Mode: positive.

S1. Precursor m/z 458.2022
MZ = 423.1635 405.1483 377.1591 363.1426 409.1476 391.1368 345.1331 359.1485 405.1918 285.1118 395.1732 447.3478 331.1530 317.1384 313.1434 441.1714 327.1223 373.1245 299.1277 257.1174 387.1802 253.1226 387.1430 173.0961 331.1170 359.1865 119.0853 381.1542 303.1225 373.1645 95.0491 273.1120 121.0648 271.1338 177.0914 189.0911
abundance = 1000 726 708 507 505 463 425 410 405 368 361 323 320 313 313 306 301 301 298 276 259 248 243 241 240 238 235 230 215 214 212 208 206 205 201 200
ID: Low-mass fragments fit 121.0648 C8H9O+, 119.0853 C9H11+, 95.0491 C6H7O+. No formula scored well. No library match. Eluted at 349 s.

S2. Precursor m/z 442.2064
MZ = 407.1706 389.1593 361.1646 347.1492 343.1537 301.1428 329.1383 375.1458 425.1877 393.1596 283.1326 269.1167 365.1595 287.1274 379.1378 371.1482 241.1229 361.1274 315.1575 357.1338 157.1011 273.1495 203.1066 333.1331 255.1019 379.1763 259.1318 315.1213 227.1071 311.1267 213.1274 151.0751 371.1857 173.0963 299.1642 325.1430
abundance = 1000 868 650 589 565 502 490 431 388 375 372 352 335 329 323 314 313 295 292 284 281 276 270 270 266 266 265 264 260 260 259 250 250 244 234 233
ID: Low-mass fragments fit 157.1011 C12H13+. No formula scored well. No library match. Eluted at 350 s.

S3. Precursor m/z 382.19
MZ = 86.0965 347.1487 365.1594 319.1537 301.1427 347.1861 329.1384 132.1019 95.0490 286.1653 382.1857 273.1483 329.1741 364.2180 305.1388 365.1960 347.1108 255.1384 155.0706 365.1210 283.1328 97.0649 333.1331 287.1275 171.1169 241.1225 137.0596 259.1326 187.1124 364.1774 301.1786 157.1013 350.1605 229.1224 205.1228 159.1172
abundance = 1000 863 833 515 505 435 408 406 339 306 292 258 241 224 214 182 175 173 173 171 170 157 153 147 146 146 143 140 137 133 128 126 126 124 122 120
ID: Reads as metal adduct ion. (p = 0.55). Eluted at 350 s.

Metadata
Source given for the study: environmental samples
Instrument: Q Exactive
Preparation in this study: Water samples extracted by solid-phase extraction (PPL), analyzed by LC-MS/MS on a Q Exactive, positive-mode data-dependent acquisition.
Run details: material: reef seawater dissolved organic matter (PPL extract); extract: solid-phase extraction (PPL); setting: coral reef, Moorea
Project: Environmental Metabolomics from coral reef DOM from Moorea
